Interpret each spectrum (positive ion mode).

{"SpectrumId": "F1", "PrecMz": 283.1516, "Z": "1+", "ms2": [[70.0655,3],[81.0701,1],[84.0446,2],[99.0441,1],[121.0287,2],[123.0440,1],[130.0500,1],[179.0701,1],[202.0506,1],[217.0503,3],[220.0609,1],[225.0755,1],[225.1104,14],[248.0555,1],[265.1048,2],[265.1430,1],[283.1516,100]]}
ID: Low-mass fragments fit 99.0441 C5H7O2+, 84.0446 C4H6NO+, 81.0701 C6H9+, 70.0655 C4H8N+. It comes off at 7.7 min.

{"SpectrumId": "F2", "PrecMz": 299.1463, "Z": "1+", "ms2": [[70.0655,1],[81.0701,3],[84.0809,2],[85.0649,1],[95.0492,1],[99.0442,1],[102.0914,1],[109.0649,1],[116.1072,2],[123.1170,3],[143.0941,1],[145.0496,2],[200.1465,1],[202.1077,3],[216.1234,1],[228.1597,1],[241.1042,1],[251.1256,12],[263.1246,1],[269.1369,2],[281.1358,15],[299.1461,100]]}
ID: Precursor loses H2O to 281.1358, CH2O to 269.1369. Low-mass fragments fit 123.1170 C9H15+, 116.1072 C6H14NO+, 109.0649 C7H9O+, 102.0914 C5H12NO+, 99.0442 C5H7O2+, 84.0809 C5H10N+, 81.0701 C6H9+, 70.0655 C4H8N+. It comes off at 7.9 min.

{"SpectrumId": "F3", "PrecMz": 469.1688, "ms2": [[85.0285,3,"C4H5O2+"],[95.0106,2,"C3H4NaO2+"],[99.0442,1,"C5H7O2+"],[113.0210,4,"C3H6NaO3+"],[123.0442,2,"C7H7O2+"],[127.0390,2,"C6H7O3+"],[181.0861,2,"C10H13O3+"],[185.0427,5,"C6H10NaO5+"],[193.0865,3,"C11H13O3+"],[201.0369,2,"C6H10NaO6+"],[209.0813,5,"C11H13O4+"],[217.0478,2,"C10H10NaO4+"],[232.0710,18,"C11H13NaO4+•"],[239.0920,1,"C12H15O5+"],[259.0789,4,"C9H16NaO7+"],[261.1126,1,"C15H17O4+"],[275.0894,2,"C13H16NaO5+"],[289.1070,2],[307.1169,3,"C14H20NaO6+"],[438.1495,4,"C19H27NaO10+•"],[439.1581,3,"C19H28NaO10+"],[469.1698,100,"precursor"]]}
ID: [M+Na]+ of C20H30O11; a weak lead is COc1cc(C=CCO)cc(OC)c1OC(CO)COC1OC(CO)C(O)C(O)C1O or something close to it. (p = 0.60). It comes off at 8.1 min.
Candidates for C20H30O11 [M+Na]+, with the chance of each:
- 0.60 COc1cc(C=CCO)cc(OC)c1OC(CO)COC1OC(CO)C(O)C(O)C1O
- 0.40 other

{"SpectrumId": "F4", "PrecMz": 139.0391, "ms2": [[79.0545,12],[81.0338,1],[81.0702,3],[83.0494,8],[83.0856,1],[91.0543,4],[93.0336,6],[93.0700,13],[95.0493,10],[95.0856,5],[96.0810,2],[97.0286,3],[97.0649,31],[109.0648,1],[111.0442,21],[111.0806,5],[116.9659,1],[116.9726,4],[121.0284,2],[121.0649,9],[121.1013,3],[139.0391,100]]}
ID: Composition C7H7O3+; not identified further. It comes off at 7.9 min.

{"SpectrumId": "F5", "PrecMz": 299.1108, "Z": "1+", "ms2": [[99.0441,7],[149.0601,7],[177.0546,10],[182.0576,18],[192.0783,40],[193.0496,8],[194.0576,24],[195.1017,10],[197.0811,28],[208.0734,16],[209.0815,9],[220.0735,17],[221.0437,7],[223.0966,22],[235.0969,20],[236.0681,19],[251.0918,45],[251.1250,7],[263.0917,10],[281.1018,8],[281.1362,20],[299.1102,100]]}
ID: Low-mass fragments fit 99.0441 C5H7O2+. It comes off at 8.1 min.

{"SpectrumId": "F6", "PrecMz": 181.0497, "Z": "1+", "ms2": [[79.0545,5,"C6H7+"],[82.0415,7],[85.0286,12,"C4H5O2+"],[91.0544,4,"C7H7+"],[93.0701,11,"C7H9+"],[95.0493,21,"C6H7O+"],[97.0650,8,"C6H9O+"],[99.0442,11,"C5H7O2+"],[107.0857,7],[110.0363,8,"C6H6O2+•"],[111.0442,7,"C6H7O2+"],[111.0805,4],[121.0650,9],[123.0442,7,"C7H7O2+"],[125.0598,6,"C7H9O2+"],[135.0806,23],[138.0313,5,"C7H6O3+•"],[139.0756,5],[153.0912,5],[163.0756,12],[171.0654,28],[181.0498,100,"precursor"]]}
ID: Composition C9H9O4+; not identified further. (p = 1.00). It comes off at 7.9 min.

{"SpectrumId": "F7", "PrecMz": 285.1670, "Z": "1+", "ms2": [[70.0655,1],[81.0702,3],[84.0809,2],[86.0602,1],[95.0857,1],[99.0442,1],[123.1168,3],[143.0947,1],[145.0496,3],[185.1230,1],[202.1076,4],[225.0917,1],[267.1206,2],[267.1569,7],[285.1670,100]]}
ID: Precursor loses H2O to 267.1569. Low-mass fragments fit 123.1168 C9H15+, 95.0857 C7H11+, 86.0602 C4H8NO+, 84.0809 C5H10N+, 81.0702 C6H9+, 70.0655 C4H8N+. It comes off at 7.8 min.

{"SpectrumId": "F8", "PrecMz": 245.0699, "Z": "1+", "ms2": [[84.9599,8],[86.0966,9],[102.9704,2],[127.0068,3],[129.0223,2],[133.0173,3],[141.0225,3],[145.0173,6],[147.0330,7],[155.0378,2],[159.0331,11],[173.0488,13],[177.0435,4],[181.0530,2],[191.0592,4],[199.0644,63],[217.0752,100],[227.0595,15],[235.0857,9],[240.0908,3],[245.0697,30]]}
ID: Reads as metal adduct ion. (p = 0.85). It comes off at 7.6 min.

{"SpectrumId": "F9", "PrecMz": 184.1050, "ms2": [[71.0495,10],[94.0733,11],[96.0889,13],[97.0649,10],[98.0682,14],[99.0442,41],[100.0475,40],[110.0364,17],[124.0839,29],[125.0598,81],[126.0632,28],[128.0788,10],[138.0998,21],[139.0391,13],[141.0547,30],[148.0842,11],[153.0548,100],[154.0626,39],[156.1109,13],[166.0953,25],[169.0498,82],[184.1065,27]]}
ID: Composition C10H15O3+; not identified further. The selected precursor is its M+1 isotope peak. (p = 0.98). It comes off at 8.1 min.

{"SpectrumId": "F10", "PrecMz": 152.1072, "ms2": [[79.0544,1,"C6H7+"],[80.0497,1,"C5H6N+"],[81.0576,1],[82.0653,1],[95.0492,1,"C6H7O+"],[96.0446,1,"C5H6NO+"],[96.0809,2,"C6H10N+"],[106.0653,2,"C7H8N+"],[107.0493,1,"C7H7O+"],[108.0446,1,"C6H6NO+"],[109.0414,3],[109.0524,17,"C6H7NO+•"],[110.0603,1,"C6H8NO+"],[118.0464,11],[122.0602,1,"C7H8NO+"],[124.0394,1],[124.0759,3,"C7H10NO+"],[127.0518,1],[134.0601,2],[146.9967,1],[152.1072,100,"precursor"]]}
ID: C9H14NO+; most likely C9H13NO as [M+H]+. No structure assigned. (p = 0.83). It comes off at 7.6 min.

{"SpectrumId": "F11", "PrecMz": 428.2044, "Z": "1+", "ms2": [[86.0966,20,"C5H12N+"],[104.1071,2],[125.0000,11,"C2H6O4P+"],[184.0736,100,"C5H15NO4P+"],[428.1991,4]]}
ID: Tentatively the lipid LPC 9:1;O2 (C17H34NO9P, [M+H]+). (p = 0.60). It comes off at 8.2 min.

{"SpectrumId": "F12", "PrecMz": 343.1028, "Z": "1+", "ms2": [[81.0338,13,"C5H5O+"],[85.0286,6,"C4H5O2+"],[95.0493,3],[97.0285,2],[99.0441,2],[109.0286,5,"C6H5O2+"],[140.0470,10],[155.0706,5,"C8H11O3+"],[171.0654,7,"C8H11O4+"],[181.0498,100,"C9H9O4+"],[199.0603,4],[325.0922,11,"C15H17O8+"]]}
ID: [M+H-H2O]+ of C15H20O10; a weak lead is COc1cc(C(=O)OCC2OC(O)C(O)C(O)C2O)cc(OC)c1O or something close to it. Likely class: Tannins. (p = 0.59). It comes off at 8.2 min.
Candidates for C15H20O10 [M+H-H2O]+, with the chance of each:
- 0.59 COc1cc(C(=O)OCC2OC(O)C(O)C(O)C2O)cc(OC)c1O
- 0.05 Benzoic acid + 1O, 2MeO, O-Hex, COc1cc(C(=O)OC2OC(CO)C(O)C(O)C2O)cc(OC)c1O
- 0.36 other

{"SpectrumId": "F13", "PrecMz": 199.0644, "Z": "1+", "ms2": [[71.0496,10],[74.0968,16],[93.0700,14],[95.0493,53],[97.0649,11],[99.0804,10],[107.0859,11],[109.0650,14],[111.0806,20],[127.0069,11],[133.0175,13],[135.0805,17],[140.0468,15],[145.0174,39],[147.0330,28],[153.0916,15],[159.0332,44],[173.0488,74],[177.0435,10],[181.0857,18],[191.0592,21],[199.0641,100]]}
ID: Reads as calcium adduct ion (CaC8H15O3+). (p = 0.59). It comes off at 7.6 min.

{"SpectrumId": "F14", "PrecMz": 316.2120, "Z": "1+", "ms2": [[81.0701,7,"C6H9+"],[83.0858,2],[84.0810,11,"C5H10N+"],[85.0650,12,"C5H9O+"],[87.0442,2],[99.0442,16,"C5H7O2+"],[102.0915,32,"C5H12NO+"],[115.0391,15,"C5H7O3+"],[123.1169,9,"C9H15+"],[126.0551,2],[144.0658,3],[159.0655,34,"C7H11O4+"],[176.0920,20,"C7H14NO4+"],[216.1235,91,"C10H18NO4+"],[260.1498,2],[316.2120,100,"precursor"]]}
ID: [M+H]+ of C16H29NO5; best candidate, uncertain: COC(=O)CCC(=O)OCCN1C(C)(C)CC(O)CC1(C)C. (p = 0.66). It comes off at 7.5 min.
Candidates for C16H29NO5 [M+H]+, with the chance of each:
- 0.66 COC(=O)CCC(=O)OCCN1C(C)(C)CC(O)CC1(C)C
- 0.06 C=C(CC(=O)OC)OOCCN1C(C)(C)CC(O)CC1(C)C
- 0.03 COC(=O)CCC(=O)OCCN1C(C)(C)CCC(O)C1(C)C
- 0.25 other

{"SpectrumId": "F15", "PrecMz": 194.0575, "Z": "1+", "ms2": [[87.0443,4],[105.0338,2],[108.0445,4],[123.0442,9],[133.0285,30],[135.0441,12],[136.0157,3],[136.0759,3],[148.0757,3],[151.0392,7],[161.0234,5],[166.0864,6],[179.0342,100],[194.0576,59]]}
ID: Reads as calcium adduct ion (CaC4H14N2O4+). (p = 0.63). It comes off at 8.0 min.

{"SpectrumId": "F16", "PrecMz": 272.1856, "Z": "1+", "ms2": [[70.0655,4,"C4H8N+"],[79.0548,2,"C6H7+"],[81.0340,1],[81.0701,16,"C6H9+"],[84.0810,10,"C5H10N+"],[85.0291,2,"C4H5O2+"],[87.0446,3,"C4H7O2+"],[95.0856,3,"C7H11+"],[97.0286,1],[115.0391,8,"C5H7O3+"],[123.0447,1],[123.1169,30,"C9H15+"],[133.0500,1],[140.1432,8,"C9H18N+"],[161.0134,3],[182.1546,1],[198.0916,2],[244.0975,2],[254.1058,3],[254.1562,2],[254.1794,3],[272.1870,100,"precursor"]]}
ID: C14H26NO4+; most likely C14H25NO4 as [M+H]+. No structure assigned. (p = 0.81). It comes off at 7.8 min.
Candidates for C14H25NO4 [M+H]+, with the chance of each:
- 0.33 CC1(C)CC(OC(=O)CCCC(=O)O)CC(C)(C)N1
- 0.67 other

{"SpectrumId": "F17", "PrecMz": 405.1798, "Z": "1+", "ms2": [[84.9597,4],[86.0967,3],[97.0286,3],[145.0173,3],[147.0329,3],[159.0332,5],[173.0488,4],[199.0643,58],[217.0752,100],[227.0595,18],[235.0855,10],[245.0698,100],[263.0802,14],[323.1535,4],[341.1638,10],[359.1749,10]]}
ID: Precursor loses CH2O2 to 359.1749, CH2O2 + H2O to 341.1638. It comes off at 7.6 min.

{"SpectrumId": "F18", "PrecMz": 287.1488, "Z": "1+", "ms2": [[70.0656,6],[79.0546,4,"C6H7+"],[81.0702,2],[95.0492,2],[95.0855,3],[103.0543,5,"C8H7+"],[105.0701,4,"C8H9+"],[107.0493,44,"C7H7O+"],[123.0443,2],[125.0599,4,"C7H9O2+"],[131.0493,3],[135.0807,18,"C9H11O+"],[137.0601,3],[154.0629,2],[163.0757,42],[167.0706,100,"C9H11O3+"],[180.0784,3],[193.0864,4],[195.1019,30,"C11H15O3+"],[211.0968,6,"C11H15O4+"],[213.1126,29,"C11H17O4+"],[287.1446,4]]}
ID: [M+H]+ of C14H22O6; a weak lead is COc1cc(CCCO)cc(OC)c1OC(CO)CO or something close to it. (p = 0.51). It comes off at 8.2 min.
Candidates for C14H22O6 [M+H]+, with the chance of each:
- 0.37 COc1cc(CCCO)cc(OC)c1OC(CO)CO
- 0.63 other

{"SpectrumId": "F19", "PrecMz": 410.2039, "Z": "1+", "ms2": [[136.0619,27,"C5H6N5+"],[162.0775,2],[164.0569,2],[218.1404,2],[232.1558,4],[260.1505,10],[278.1610,100,"C13H20N5O2+"],[410.2039,19,"precursor"]]}
ID: Ion formula probably C18H28N5O6+. (p = 0.67). It comes off at 7.9 min.

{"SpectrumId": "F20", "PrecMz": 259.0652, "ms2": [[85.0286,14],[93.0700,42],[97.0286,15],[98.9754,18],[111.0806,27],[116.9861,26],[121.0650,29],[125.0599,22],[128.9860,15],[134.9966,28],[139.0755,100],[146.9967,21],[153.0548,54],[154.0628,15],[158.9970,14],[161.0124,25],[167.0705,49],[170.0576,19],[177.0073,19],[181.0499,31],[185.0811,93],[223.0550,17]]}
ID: Low-mass fragments fit 153.0548 C8H9O3+, 125.0599 C7H9O2+, 121.0650 C8H9O+, 111.0806 C7H11O+, 97.0286 C5H5O2+, 93.0700 C7H9+, 85.0286 C4H5O2+. It comes off at 8.1 min.

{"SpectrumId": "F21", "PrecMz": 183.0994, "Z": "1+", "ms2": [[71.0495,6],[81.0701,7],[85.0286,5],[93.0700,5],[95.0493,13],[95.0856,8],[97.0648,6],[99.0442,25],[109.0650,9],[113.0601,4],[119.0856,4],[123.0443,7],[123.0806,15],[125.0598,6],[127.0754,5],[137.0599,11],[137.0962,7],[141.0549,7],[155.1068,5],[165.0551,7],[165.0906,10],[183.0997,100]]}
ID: Ion formula probably C6H11N6O+. This scan alone may not settle the call. It comes off at 7.7 min.

{"SpectrumId": "F22", "PrecMz": 579.1706, "Z": "1+", "ms2": [[123.0442,11,"C7H7O2+"],[127.0392,13,"C6H7O3+"],[135.0444,4,"C8H7O2+"],[139.0392,12,"C7H7O3+"],[147.0441,2,"C9H7O2+"],[151.0396,2,"C8H7O3+"],[163.0392,8,"C9H7O3+"],[175.0369,3,"C8H8NaO3+"],[205.0479,4,"C9H10NaO4+"],[237.0739,3,"C10H14NaO5+"],[247.0604,3,"C13H11O5+"],[257.0462,2],[259.0603,3,"C14H11O5+"],[271.0598,4,"C15H11O5+"],[275.0549,3,"C14H11O6+"],[287.0549,5,"C15H11O6+"],[289.0696,2,"C13H14NaO6+"],[291.0871,2,"C15H15O6+"],[301.0700,2,"C16H13O6+"],[365.0836,2,"C15H18NaO9+"],[409.0923,6,"C22H17O8+"],[579.1692,100,"precursor"]]}
ID: C25H32NaO14+; most likely C25H32O14 as [M+Na]+. No structure assigned. (p = 0.81). It comes off at 8.2 min.

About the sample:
Organism or sample type: Solanum lycopersicum
Mass spectrometer: Q Exactive
Study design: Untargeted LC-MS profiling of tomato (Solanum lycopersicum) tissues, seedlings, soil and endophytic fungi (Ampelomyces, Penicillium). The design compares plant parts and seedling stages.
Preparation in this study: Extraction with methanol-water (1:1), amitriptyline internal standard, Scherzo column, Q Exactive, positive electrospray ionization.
Sample metadata: extract: methanol-water (1:1); material: Seed; method: Scherzo column, positive ESI, Q Exactive
Title: Tomato Endophyte Positive Mode
Repository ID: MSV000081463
